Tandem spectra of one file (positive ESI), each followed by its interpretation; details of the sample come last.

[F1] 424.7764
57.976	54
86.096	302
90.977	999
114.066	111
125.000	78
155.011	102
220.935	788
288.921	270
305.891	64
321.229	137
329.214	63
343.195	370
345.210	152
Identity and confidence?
Fragments with one fitting formula: 114.066 C4H8N3O+, 86.096 C5H12N+. Possible markers: 86.096 (leucine or isoleucine immonium). Elutes at 7.6 min.

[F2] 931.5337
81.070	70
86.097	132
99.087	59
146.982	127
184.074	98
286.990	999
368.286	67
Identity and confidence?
Fragments with one fitting formula: 86.097 C5H12N+, 81.070 C6H9+. Elutes at 7.8 min.

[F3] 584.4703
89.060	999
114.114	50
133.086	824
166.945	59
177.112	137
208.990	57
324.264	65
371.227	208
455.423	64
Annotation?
[M+NH4]+ of C30H62O9; a weak lead is CCCCCCCCCCCCCCOCCOCCOCCOCCOCCOCCOCCOCCO or something close to it. Elutes at 7.8 min.
Peak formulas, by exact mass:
89.060: C4H9O2+
133.086: C6H13O3+
177.112: C8H17O4+
371.227: C16H35O9+
Chance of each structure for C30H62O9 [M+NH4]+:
0.60 CCCCCCCCCCCCCCOCCOCCOCCOCCOCCOCCOCCOCCO
0.40 something else

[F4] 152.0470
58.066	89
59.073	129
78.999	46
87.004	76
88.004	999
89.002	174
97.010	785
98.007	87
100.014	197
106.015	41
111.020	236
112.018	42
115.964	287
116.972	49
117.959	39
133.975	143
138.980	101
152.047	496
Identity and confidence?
Best ion formula, uncertain: C6H11KNO+. Another ion of the same compound would help confirm this. Much of the strong signal is not assigned to this ion. Elutes at 7.8 min.

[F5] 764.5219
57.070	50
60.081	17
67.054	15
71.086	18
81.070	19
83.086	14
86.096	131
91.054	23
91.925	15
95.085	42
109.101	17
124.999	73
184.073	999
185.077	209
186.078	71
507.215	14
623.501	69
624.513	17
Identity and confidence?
Best ion formula, uncertain: C43H75NO8P+. Elutes at 8.5 min.
Peak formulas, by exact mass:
57.070: C4H9+
86.096: C5H12N+
95.085: C7H11+
124.999: C2H6O4P+
184.073: C5H15NO4P+
